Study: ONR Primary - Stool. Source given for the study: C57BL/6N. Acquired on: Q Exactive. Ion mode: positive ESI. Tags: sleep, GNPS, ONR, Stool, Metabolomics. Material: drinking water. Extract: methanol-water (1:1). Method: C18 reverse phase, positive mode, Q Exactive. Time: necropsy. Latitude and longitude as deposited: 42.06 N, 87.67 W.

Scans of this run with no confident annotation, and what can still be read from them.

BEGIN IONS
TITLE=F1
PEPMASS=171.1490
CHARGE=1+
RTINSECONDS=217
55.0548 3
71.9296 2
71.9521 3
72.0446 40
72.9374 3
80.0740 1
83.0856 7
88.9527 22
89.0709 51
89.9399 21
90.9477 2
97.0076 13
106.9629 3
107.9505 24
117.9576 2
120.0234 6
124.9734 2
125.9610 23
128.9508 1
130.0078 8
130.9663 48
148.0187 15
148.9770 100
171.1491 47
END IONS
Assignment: Best ion formula, uncertain: C9H19N2O+. Much of the strong signal is not assigned to this ion.

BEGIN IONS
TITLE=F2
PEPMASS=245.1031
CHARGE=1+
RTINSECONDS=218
52.9531 3
54.9348 4
173.0586 40 C9H7N3O+•
222.7799 5
230.0793 11 C11H10N4O2+•
245.1031 100 C12H13N4O2+ precursor
END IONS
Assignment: Best ion formula, uncertain: C12H13N4O2+. Confidence 0.62.
Chance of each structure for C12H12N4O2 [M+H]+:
- (5-amino-7-methoxypyrazolo[1,5-c]quinazolin-2-yl)methanol, COc1cccc2c1nc(N)n1nc(CO)cc21 0.08
- 1,5,7-trimethylimidazo[4,5-g]quinazoline-6,8-dione, Cn1c(=O)c2cc3c(cc2n(C)c1=O)ncn3C 0.03
- 3,5,7-trimethylimidazo[4,5-g]quinazoline-6,8-dione, Cn1c(=O)c2cc3ncn(C)c3cc2n(C)c1=O 0.03
- something else 0.86

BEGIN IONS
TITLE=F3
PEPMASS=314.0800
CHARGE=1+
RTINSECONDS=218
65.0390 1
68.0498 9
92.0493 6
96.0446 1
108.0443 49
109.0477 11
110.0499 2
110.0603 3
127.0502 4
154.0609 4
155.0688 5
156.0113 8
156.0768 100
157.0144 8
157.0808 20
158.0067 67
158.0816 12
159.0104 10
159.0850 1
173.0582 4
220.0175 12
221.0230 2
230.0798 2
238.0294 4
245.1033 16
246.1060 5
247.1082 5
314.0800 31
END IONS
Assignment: Not annotated.
